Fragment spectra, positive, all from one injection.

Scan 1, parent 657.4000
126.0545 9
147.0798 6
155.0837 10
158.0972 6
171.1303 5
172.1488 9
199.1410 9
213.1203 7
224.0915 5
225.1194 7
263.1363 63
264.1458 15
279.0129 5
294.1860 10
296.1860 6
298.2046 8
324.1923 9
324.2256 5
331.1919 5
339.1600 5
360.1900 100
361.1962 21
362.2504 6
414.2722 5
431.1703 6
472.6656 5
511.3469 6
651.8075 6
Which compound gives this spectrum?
Tentative composition C34H53N6O7+. A better scan would help confirm this. Confidence 0.82. RT 3.6 min.
Candidates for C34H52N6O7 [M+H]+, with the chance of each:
- 0.15 CC(C)C(N)C(=O)NC(C(=O)NC(C(=O)N1CCCC1C(=O)N1CCCC1C(=O)NC(Cc1ccccc1)C(=O)O)C(C)C)C(C)C
- 0.85 something else
Peak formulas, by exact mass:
- 511.3469 = C26H47N4O6+ loss of C8H6N2O
- 362.2504 = C18H36NO6+
- 294.1860 = C20H24NO+
- 225.1194 = C6H17N4O5+
- 213.1203 = C5H17N4O5+
- 158.0972 = C11H12N+
- 147.0798 = C10H11O+
- 126.0545 = C6H8NO2+

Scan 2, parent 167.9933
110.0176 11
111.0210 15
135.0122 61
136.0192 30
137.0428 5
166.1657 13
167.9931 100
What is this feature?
Tentatively 2-Mercaptobenzothiazole, Sc1nc2ccccc2s1 (C7H5NS2, [M+H]+). Likely class: Benzothiazoles. Confidence 0.69. RT 3.8 min.
Candidates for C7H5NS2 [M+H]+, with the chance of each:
- 0.69 2-Mercaptobenzothiazole, Sc1nc2ccccc2s1
- 0.31 something else

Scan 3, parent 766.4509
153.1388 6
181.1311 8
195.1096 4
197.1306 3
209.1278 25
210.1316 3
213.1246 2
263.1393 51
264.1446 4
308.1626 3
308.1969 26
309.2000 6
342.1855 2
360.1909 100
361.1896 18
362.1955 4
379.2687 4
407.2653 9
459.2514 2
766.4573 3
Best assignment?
Likely formula C40H59N7O8 ([M+H]+, ion C40H60N7O8+). Confidence 0.74. RT 3.9 min.
Peak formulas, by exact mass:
- 361.1896 = C23H25N2O2+
- 308.1969 = C16H26N3O3+
- 263.1393 = C14H19N2O3+
- 209.1278 = C11H17N2O2+
- 153.1388 = C9H17N2+

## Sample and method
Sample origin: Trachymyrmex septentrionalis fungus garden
Mass spectrometer: maXis
Material: fungus garden
Method: C18 UHPLC, maXis Q-TOF ESI
Extract: DCM:MeOH 2:1
Study: 20180213 NSF FGA metadata MassIVE
Tags: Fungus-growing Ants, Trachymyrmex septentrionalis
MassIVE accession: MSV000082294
